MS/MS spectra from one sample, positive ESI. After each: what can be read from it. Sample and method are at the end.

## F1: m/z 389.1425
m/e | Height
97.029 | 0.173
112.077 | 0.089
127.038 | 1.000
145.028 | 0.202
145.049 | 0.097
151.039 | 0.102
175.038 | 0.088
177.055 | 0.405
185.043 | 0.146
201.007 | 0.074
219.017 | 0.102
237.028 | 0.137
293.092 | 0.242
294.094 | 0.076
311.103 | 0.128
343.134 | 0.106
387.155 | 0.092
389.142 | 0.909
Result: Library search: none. Formula: undetermined. By mass alone: 145.049 C6H9O4+, 127.038 C6H7O3+. It comes off at 125 s.

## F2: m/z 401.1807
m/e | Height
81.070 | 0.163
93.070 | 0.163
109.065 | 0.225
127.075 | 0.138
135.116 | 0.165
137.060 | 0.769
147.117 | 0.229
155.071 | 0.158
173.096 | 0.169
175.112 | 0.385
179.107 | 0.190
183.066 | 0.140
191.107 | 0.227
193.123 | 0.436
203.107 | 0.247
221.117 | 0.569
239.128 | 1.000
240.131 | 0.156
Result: Likely formula C19H28O9 ([M+H]+, ion C19H29O9+). Confidence 0.78. It comes off at 127 s.
Peak assignments: 81.070 C6H9+; 93.070 C7H9+; 109.065 C7H9O+; 127.075 C7H11O2+; 135.116 C10H15+; 137.060 C8H9O2+; 147.117 C11H15+; 155.071 C8H11O3+; 173.096 C12H13O+; 175.112 C12H15O+; 179.107 C11H15O2+; 191.107 C12H15O2+; 193.123 C12H17O2+; 203.107 C13H15O2+; 221.117 C13H17O3+; 239.128 C13H19O4+

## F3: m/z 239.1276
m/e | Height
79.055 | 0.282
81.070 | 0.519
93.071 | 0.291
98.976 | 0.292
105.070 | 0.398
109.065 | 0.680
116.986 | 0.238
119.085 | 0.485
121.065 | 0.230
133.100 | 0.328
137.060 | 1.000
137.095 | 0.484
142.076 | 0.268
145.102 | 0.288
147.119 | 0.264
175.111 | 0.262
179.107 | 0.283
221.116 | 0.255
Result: Likely formula C13H18O4 ([M+H]+, ion C13H19O4+). Confidence 0.72. It comes off at 128 s.
Peak assignments: 81.070 C6H9+; 105.070 C8H9+; 109.065 C7H9O+; 119.085 C9H11+; 121.065 C8H9O+; 137.060 C8H9O2+; 145.102 C11H13+; 179.107 C11H15O2+

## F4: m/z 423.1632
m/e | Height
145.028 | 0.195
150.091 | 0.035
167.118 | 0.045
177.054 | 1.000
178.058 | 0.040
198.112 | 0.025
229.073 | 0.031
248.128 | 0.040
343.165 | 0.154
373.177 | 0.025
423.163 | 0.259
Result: Likely formula C19H28O9 ([M+Na]+, ion C19H28NaO9+). This ion alone may not settle the call. Confidence 0.71. It comes off at 129 s.
Peak assignments: 145.028 C9H5O2+; 177.054 C10H9O3+; 423.163 C19H28NaO9+ precursor

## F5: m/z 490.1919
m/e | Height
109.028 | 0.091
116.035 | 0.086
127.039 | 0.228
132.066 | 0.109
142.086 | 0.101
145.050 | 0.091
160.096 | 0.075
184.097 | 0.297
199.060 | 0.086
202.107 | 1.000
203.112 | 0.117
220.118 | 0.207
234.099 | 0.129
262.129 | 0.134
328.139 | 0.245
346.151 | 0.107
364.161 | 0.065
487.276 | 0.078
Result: Likely formula C21H31NO12 ([M+H]+, ion C21H32NO12+). Confidence 0.77. It comes off at 132 s.
Ranked candidates for C21H31NO12 [M+H]+: 10% Cc1occc(=O)c1OC1OC(COC(=O)CCNC(=O)C(O)C(C)(C)CO)C(O)C(O)C1O (in silico); 90% something else
Peak assignments: 109.028 C6H5O2+; 116.035 C4H6NO3+; 127.039 C6H7O3+; 142.086 C7H12NO2+; 145.050 C6H9O4+; 160.096 C7H14NO3+; 184.097 C9H14NO3+; 199.060 C9H11O5+; 202.107 C9H16NO4+; 220.118 C9H18NO5+; 262.129 C11H20NO6+; 328.139 C15H22NO7+; 364.161 C15H26NO9+

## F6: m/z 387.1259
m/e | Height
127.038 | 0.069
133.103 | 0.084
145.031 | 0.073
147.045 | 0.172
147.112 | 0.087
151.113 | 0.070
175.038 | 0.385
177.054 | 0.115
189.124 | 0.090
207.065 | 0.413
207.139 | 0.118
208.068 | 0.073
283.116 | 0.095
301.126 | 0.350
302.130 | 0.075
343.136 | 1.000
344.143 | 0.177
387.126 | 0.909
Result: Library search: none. Formula: undetermined. Mass differences fit CO2 to 343.136, C3H2O3 to 301.126. By mass alone: 147.112 C6H15N2O2+. It comes off at 141 s.

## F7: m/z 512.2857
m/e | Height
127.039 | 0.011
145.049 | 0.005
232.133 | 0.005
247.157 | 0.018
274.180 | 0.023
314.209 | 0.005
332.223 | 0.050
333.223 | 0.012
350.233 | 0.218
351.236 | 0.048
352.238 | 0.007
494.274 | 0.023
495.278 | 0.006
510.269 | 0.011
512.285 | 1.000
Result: Likely formula C26H41NO9 ([M+H]+, ion C26H42NO9+). Confidence 0.80. It comes off at 143 s.
Peak assignments: 127.039 C6H7O3+; 274.180 C17H24NO2+; 332.223 C20H30NO3+; 350.233 C20H32NO4+; 494.274 C26H40NO8+; 512.285 C26H42NO9+ precursor

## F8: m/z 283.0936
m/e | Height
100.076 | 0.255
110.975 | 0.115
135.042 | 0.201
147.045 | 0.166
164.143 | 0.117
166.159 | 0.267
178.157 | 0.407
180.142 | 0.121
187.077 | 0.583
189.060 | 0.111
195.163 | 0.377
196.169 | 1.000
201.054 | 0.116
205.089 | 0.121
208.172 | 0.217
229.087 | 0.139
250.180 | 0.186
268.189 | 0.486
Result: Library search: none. Formula: undetermined. It comes off at 155 s.

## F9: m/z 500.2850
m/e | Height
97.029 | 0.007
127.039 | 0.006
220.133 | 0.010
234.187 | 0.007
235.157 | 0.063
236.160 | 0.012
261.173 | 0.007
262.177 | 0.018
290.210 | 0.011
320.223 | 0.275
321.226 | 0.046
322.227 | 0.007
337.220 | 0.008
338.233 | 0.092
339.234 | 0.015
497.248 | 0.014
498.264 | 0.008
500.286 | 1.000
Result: Ion formula probably C25H42NO9+. Confidence 0.59. It comes off at 166 s.
Peak assignments: 235.157 C14H21NO2+•; 320.223 C19H30NO3+; 338.233 C19H32NO4+; 500.286 C25H42NO9+ precursor

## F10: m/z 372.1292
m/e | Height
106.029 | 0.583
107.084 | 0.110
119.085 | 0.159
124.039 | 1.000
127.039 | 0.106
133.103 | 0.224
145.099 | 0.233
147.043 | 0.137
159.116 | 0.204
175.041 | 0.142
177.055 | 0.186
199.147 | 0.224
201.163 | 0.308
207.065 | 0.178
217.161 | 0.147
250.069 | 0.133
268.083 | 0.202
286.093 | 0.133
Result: Ion formula probably C16H22NO9+. Confidence 0.57. It comes off at 173 s.
Peak assignments: 106.029 C6H4NO+; 119.085 C9H11+; 124.039 C6H6NO2+; 127.039 C6H7O3+; 159.116 C12H15+; 177.055 C10H9O3+; 207.065 C11H11O4+; 286.093 C12H16NO7+

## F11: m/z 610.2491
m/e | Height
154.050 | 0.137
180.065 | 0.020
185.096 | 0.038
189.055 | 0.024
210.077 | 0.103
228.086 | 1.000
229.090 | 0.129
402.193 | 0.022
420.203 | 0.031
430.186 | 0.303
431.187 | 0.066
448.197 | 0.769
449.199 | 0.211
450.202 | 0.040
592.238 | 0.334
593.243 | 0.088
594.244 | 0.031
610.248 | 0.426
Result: Likely formula C29H39NO13 ([M+H]+, ion C29H40NO13+). Confidence 0.71. It comes off at 174 s.
Peak assignments: 154.050 C7H8NO3+; 228.086 C10H14NO5+; 430.186 C23H28NO7+; 448.197 C23H30NO8+; 592.238 C29H38NO12+; 610.248 C29H40NO13+ precursor

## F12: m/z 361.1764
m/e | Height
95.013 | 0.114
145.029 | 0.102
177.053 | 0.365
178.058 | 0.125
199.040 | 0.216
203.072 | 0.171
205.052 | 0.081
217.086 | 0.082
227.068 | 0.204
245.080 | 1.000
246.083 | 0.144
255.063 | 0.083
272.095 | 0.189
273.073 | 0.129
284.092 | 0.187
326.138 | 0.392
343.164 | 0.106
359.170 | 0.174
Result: Ion formula probably C19H25N2O5+. Confidence 0.76. It comes off at 174 s.
Peak assignments: 95.013 C5H3O2+; 145.029 C9H5O2+; 199.040 C12H7O3+; 217.086 C13H13O3+; 245.080 C14H13O4+; 284.092 C16H14NO4+; 326.138 C19H20NO4+; 343.164 C19H23N2O4+

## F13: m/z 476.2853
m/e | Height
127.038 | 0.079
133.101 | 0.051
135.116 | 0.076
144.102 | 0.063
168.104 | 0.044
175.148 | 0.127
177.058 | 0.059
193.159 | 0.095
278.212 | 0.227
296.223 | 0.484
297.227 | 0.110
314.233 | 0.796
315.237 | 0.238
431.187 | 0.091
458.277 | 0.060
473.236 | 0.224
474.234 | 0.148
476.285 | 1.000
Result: Ion formula probably C23H42NO9+. It comes off at 176 s.

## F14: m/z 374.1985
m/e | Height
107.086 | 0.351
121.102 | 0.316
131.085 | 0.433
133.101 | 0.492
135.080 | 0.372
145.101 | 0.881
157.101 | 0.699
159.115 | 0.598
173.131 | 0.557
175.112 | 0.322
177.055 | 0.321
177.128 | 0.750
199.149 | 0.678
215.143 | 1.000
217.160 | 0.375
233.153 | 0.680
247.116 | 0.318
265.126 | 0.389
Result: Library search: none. Formula: undetermined. By mass alone: 157.101 C12H13+, 145.101 C11H13+, 135.080 C9H11O+, 133.101 C10H13+, 131.085 C10H11+. It comes off at 176 s.

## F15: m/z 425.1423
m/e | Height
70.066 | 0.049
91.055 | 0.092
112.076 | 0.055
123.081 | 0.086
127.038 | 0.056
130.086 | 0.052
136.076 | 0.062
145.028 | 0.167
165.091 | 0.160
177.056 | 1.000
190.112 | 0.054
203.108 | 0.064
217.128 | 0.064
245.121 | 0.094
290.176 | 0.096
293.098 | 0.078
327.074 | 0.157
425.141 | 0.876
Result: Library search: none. Formula: undetermined. By mass alone: 165.091 C10H13O2+, 136.076 C8H10NO+, 130.086 C6H12NO2+, 123.081 C8H11O+. It comes off at 179 s.

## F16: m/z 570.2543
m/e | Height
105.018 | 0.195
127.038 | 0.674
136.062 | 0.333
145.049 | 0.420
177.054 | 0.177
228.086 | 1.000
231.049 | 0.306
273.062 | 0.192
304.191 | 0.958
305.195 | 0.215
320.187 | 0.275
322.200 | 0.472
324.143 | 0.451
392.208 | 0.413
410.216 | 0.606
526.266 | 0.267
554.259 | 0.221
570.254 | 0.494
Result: Ion formula probably C27H40NO12+. Confidence 0.77. It comes off at 180 s.
Peak assignments: 105.018 C3H5O4+; 127.038 C6H7O3+; 145.049 C6H9O4+; 177.054 C10H9O3+; 228.086 C10H14NO5+; 231.049 C9H11O7+; 273.062 C14H11NO5+•; 304.191 C18H26NO3+; 410.216 C21H32NO7+; 526.266 C26H40NO10+; 570.254 C27H40NO12+ precursor

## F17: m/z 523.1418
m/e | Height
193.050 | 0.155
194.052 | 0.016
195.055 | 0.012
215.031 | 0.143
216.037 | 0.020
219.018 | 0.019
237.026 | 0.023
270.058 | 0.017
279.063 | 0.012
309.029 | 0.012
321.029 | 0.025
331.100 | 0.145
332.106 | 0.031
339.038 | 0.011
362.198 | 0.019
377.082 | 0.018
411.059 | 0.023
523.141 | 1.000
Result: Ion formula probably C22H28NaO13+. This ion alone may not settle the call. Confidence 0.56. It comes off at 183 s.
Peak assignments: 193.050 C10H9O4+; 215.031 C10H8NaO4+; 279.063 C15H12NaO4+; 331.100 C12H20NaO9+; 523.141 C22H28NaO13+ precursor

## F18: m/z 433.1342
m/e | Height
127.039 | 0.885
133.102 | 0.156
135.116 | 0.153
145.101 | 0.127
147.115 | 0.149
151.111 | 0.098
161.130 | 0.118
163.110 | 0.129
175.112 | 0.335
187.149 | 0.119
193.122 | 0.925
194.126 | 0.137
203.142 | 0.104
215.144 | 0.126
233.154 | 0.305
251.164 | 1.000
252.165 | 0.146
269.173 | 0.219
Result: Likely Licoagroside B, Cc1occc(=O)c1OC1OC(COC(=O)CC(C)(O)CC(=O)O)C(O)C(O)C1O or a close isomer (C18H24O12, [M+H]+). Confidence 0.77. It comes off at 184 s.
Ranked candidates for C18H24O12 [M+H]+: 21% Licoagroside B, Cc1occc(=O)c1OC1OC(COC(=O)CC(C)(O)CC(=O)O)C(O)C(O)C1O; 79% something else
Peak assignments: 127.039 C6H7O3+; 145.101 C11H13+; 151.111 C10H15O+; 175.112 C12H15O+; 187.149 C14H19+; 193.122 C12H17O2+; 233.154 C15H21O2+

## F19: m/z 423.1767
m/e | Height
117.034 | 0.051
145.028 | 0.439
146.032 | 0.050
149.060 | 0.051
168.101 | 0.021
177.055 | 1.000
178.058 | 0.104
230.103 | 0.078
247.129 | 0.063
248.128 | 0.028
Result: Likely formula C20H26N2O8 ([M+H]+, ion C20H27N2O8+). Confidence 0.90. It comes off at 185 s.
Ranked candidates for C20H26N2O8 [M+H]+: 14% COc1cc(C=CC(=O)NC(CCC(=O)NC(C(=O)O)C(C)C)C(=O)O)ccc1O (in silico); 86% something else
Peak assignments: 117.034 C8H5O+; 145.028 C9H5O2+; 149.060 C9H9O2+; 177.055 C10H9O3+; 230.103 C10H16NO5+; 247.129 C10H19N2O5+

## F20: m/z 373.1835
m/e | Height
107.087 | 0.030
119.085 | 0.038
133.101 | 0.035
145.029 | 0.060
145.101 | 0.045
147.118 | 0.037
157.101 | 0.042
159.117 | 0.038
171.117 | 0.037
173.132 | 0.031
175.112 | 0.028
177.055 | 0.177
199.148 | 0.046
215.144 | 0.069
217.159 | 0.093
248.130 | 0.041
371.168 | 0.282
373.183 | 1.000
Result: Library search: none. Formula: undetermined. By mass alone: 173.132 C13H17+, 171.117 C13H15+, 145.101 C11H13+, 133.101 C10H13+, 119.085 C9H11+. It comes off at 186 s.

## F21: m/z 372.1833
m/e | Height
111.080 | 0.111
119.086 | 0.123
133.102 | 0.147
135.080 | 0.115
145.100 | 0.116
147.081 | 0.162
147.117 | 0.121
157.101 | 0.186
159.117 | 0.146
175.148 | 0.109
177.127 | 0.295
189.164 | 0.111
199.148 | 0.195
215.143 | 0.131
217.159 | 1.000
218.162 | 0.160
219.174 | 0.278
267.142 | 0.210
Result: Ion formula probably C18H30NO5S+. Confidence 0.54. It comes off at 187 s.
Peak assignments: 111.080 C7H11O+; 119.086 C9H11+; 133.102 C10H13+; 135.080 C9H11O+; 145.100 C11H13+; 147.081 C10H11O+; 147.117 C11H15+; 157.101 C12H13+; 159.117 C12H15+; 175.148 C13H19+; 177.127 C12H17O+; 189.164 C14H21+; 199.148 C15H19+; 215.143 C15H19O+; 217.159 C15H21O+; 219.174 C15H23O+; 267.142 C15H23O2S+

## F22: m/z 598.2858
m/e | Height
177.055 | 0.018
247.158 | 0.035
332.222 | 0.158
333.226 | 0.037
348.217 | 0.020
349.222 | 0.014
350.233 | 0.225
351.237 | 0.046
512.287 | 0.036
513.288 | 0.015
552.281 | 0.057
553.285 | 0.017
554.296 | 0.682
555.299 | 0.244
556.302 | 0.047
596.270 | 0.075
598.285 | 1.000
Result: Ion formula probably C29H44NO12+. Confidence 0.59. It comes off at 187 s.
Peak assignments: 332.222 C20H30NO3+; 350.233 C20H32NO4+; 552.281 C28H42NO10+; 554.296 C28H44NO10+; 598.285 C29H44NO12+ precursor

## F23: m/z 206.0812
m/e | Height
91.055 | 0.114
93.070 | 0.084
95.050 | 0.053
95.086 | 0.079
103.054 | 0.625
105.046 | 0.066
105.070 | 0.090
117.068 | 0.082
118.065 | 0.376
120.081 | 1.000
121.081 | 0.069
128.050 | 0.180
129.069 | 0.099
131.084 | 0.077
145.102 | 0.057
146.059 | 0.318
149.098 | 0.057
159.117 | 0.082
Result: Ion formula probably C11H12NO3+. This ion alone may not settle the call. Confidence 0.87. It comes off at 193 s.
Peak assignments: 91.055 C7H7+; 93.070 C7H9+; 95.050 C6H7O+; 103.054 C8H7+; 105.070 C8H9+; 118.065 C8H8N+; 120.081 C8H10N+; 128.050 C9H6N+; 146.059 C9H8NO+

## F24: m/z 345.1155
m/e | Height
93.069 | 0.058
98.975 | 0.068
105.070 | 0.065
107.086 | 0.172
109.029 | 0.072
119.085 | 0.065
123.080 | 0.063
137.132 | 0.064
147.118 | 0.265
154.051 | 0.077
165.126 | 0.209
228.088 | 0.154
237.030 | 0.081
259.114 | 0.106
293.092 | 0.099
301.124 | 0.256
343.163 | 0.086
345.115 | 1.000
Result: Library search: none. Formula: undetermined. Mass differences fit C3H2O3 to 259.114. By mass alone: 137.132 C10H17+, 123.080 C8H11O+, 109.029 C6H5O2+, 107.086 C8H11+, 105.070 C8H9+. It comes off at 194 s.

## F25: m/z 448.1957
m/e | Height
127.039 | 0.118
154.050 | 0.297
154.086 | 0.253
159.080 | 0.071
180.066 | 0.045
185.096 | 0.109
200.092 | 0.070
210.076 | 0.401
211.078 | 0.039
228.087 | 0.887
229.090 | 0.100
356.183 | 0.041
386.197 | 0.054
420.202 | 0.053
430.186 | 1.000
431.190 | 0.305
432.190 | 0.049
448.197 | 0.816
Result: Ion formula probably C23H30NO8+. Confidence 0.53. It comes off at 197 s.
Peak assignments: 127.039 C6H7O3+; 154.050 C7H8NO3+; 154.086 C8H12NO2+; 159.080 C11H11O+; 180.066 C9H10NO3+; 185.096 C13H13O+; 200.092 C9H14NO4+; 210.076 C10H12NO4+; 228.087 C10H14NO5+; 386.197 C22H28NO5+; 420.202 C22H30NO7+; 430.186 C23H28NO7+; 448.197 C23H30NO8+ precursor

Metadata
Source given for the study: food metagenome
Mass spectrometer: maXis
Study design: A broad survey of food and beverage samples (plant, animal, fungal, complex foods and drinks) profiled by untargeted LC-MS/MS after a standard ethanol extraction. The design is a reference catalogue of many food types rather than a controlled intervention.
Extract: ethanol-water (19:1)
Setting: solid material, frozen
Material: Orange_peel
Method: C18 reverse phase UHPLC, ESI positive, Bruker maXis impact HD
Food category: food_source_plant
Dataset: GFOP - Food - Beverage - Data set 1
MassIVE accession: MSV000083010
